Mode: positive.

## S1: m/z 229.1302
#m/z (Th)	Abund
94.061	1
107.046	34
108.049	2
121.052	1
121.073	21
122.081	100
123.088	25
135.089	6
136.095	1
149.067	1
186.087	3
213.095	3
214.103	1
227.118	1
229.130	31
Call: Best ion formula, uncertain: C14H17N2O+. The call may need more than this one scan. Much of the strong signal is not assigned to this ion. Observed at 271 s.

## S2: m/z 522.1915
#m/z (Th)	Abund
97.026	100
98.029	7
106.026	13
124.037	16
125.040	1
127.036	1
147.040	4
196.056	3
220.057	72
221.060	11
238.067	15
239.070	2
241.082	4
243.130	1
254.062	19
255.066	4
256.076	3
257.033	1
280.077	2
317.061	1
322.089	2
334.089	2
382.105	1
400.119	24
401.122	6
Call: C25H32NO11+; most likely C25H31NO11 as [M+H]+. No structure assigned. Likely class: Organooxygen compounds. Observed at 255 s.
Chance of each structure for C25H31NO11 [M+H]+: 0.17 O=C(OCC1(O)COC(OC2C(OCCc3ccccc3)OC(CO)C(O)C2O)C1O)c1cccnc1 (in silico); 0.83 something else
Fragment ions: 220.057 C11H10NO4+; 238.067 C11H12NO5+; 254.062 C11H12NO6+; 400.119 C17H22NO10+

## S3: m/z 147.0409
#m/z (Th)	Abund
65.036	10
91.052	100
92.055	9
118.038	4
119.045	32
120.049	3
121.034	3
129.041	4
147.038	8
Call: Mass differences fit CO to 119.045. Ranked ion formulas (unconfirmed): C7H8NaO2+ (score 0.10, explains 70%). Observed at 254 s.

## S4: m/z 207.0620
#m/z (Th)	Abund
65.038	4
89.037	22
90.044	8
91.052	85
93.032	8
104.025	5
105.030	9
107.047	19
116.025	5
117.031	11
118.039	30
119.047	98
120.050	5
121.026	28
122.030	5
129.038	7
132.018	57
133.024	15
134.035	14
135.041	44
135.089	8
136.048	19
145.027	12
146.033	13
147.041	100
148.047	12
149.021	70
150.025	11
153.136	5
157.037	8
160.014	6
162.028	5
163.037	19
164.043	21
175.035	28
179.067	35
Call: Mass differences fit CO to 179.067, CH4O to 175.035, C2H4O2 to 147.041. Observed at 261 s.

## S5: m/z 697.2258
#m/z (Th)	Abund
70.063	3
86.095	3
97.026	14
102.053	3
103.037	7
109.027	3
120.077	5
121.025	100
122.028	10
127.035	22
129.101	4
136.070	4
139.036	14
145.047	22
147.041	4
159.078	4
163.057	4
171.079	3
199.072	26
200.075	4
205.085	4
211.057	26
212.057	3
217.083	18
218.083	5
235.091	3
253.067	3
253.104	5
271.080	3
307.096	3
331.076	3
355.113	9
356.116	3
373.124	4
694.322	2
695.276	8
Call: Best ion formula, uncertain: C32H41O17+. This scan alone may not settle the call. Much of the strong signal is not assigned to this ion. Observed at 253 s.

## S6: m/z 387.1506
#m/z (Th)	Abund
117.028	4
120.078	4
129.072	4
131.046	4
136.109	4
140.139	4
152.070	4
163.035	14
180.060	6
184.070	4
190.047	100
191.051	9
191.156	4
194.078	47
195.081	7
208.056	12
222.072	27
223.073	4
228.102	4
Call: Best ion formula, uncertain: C20H23N2O6+. Observed at 271 s.
Fragment ions: 117.028 C3H5N2O3+; 190.047 C10H8NO3+; 194.078 C10H12NO3+

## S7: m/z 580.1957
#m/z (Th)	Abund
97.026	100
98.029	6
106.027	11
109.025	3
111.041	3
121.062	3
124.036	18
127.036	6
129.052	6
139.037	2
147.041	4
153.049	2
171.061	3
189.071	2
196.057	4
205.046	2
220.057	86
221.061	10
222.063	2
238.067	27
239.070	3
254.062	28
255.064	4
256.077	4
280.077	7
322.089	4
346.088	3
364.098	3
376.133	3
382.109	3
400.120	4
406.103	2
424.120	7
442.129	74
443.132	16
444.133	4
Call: C27H34NO13+; most likely C27H33NO13 as [M+H]+. No structure assigned. Observed at 248 s.
Fragment ions: 238.067 C11H12NO5+; 254.062 C11H12NO6+; 280.077 C13H14NO6+; 322.089 C15H16NO7+; 400.120 C17H22NO10+; 424.120 C19H22NO10+; 442.129 C19H24NO11+

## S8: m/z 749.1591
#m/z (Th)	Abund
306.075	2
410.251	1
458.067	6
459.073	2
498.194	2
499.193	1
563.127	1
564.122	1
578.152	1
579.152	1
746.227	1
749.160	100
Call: Best ion formula, uncertain: C37H37N2O9S3+. Observed at 264 s.

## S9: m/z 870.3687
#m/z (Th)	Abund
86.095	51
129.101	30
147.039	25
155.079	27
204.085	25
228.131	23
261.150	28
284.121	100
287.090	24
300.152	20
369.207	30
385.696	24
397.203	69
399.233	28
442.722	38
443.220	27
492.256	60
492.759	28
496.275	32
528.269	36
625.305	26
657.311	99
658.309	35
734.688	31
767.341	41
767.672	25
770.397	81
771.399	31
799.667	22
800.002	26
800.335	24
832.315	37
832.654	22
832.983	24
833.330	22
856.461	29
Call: By mass alone: 86.095 C5H12N+. Possible markers: 86.095 (leucine or isoleucine immonium). Observed at 258 s.

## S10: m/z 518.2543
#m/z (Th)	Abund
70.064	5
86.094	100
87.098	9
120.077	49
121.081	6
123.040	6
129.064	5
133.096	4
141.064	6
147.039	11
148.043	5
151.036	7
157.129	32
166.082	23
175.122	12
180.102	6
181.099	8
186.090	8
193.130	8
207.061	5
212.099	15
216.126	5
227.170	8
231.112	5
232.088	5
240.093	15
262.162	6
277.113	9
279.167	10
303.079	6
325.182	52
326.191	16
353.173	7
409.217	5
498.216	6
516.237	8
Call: C25H36N5O7+; most likely C25H35N5O7 as [M+H]+. No structure assigned. Observed at 251 s.
Fragment ions: 70.064 C4H8N+; 133.096 C5H13N2O2+; 141.064 C6H9N2O2+; 147.039 C4H7N2O4+; 175.122 C11H15N2+; 181.099 C14H13+; 186.090 C12H12NO+; 207.061 C6H11N2O6+; 231.112 C13H15N2O2+; 279.167 C15H23N2O3+; 325.182 C15H25N4O4+; 326.191 C12H28N3O7+

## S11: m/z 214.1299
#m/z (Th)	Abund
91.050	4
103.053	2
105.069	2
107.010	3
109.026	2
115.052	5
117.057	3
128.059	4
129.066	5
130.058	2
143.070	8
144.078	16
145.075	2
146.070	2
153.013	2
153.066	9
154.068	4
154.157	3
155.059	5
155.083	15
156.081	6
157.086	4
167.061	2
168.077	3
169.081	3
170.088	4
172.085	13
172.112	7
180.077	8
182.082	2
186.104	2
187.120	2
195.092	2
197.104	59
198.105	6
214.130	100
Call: Mass differences fit NH3 to 197.104. Observed at 246 s.

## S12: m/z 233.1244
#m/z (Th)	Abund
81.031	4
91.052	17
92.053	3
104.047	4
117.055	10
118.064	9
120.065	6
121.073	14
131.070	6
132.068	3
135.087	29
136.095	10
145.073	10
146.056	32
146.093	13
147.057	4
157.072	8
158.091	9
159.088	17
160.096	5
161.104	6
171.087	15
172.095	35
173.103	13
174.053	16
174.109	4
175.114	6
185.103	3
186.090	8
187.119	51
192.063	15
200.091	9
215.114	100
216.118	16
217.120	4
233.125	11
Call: Mass differences fit H2O to 215.114, CH2O2 to 187.119, C2H4O2 to 173.103. Ranked ion formulas (unconfirmed): C11H18N2NaO2+ (score 0.18, explains 83%). Observed at 252 s.

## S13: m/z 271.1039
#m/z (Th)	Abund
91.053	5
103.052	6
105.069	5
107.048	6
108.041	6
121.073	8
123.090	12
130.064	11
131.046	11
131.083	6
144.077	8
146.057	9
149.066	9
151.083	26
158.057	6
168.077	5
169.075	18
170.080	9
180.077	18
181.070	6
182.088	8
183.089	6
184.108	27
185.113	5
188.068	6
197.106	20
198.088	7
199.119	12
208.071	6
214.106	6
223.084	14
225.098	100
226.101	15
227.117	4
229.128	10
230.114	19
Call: C13H16N2NaO3+; most likely C13H16N2O3 as [M+Na]+. No structure assigned. Observed at 265 s.
Fragment ions: 91.053 C7H7+; 103.052 C8H7+; 105.069 C8H9+; 107.048 C7H7O+; 108.041 C4H7NNaO+; 121.073 C5H10N2Na+; 123.090 C7H11N2+; 130.064 C9H8N+; 131.046 C7H8NaO+; 144.077 C8H11NNa+; 146.057 C7H9NNaO+; 149.066 C6H10N2NaO+; 151.083 C6H12N2NaO+; 158.057 C8H9NNaO+; 168.077 C10H11NNa+; 169.075 C11H9N2+; 180.077 C11H11NNa+; 183.089 C12H11N2+; 184.108 C11H15NNa+; 188.068 C11H10NO2+; 197.106 C13H13N2+; 198.088 C11H13NNaO+; 199.119 C11H16N2Na+; 208.071 C12H11NNaO+; 225.098 C12H14N2NaO+

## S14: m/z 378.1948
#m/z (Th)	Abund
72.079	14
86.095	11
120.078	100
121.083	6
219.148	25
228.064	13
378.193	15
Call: By mass alone: 86.095 C5H12N+, 72.079 C4H10N+. Observed at 245 s.

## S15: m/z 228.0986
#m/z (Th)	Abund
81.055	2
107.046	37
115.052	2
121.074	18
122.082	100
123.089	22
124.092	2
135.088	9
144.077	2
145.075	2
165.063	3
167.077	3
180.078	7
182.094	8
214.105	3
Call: Best ion formula, uncertain: C14H14NO2+. This scan alone may not settle the call. Much of the strong signal is not assigned to this ion. Observed at 270 s.

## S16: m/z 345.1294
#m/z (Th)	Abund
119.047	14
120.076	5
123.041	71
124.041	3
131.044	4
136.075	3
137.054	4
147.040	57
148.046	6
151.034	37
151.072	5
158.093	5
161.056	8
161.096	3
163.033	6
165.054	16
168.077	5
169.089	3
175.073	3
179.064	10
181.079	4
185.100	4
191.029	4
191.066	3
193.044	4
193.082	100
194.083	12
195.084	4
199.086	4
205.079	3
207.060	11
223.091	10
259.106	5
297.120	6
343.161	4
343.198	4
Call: Best ion formula, uncertain: C19H21O6+. The call may need more than this one scan. Much of the strong signal is not assigned to this ion. Observed at 251 s.

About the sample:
Source given for the study: food metagenome
Mass spectrometer: maXis
Material: MMs_Peanut_Chocolate_Candies
Food category: food_source_complex
Setting: solid material, frozen
Method: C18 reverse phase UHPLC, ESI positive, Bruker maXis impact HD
Extract: ethanol-water (19:1)
Title: GFOP - Food - Beverage - Data set 1
Keywords: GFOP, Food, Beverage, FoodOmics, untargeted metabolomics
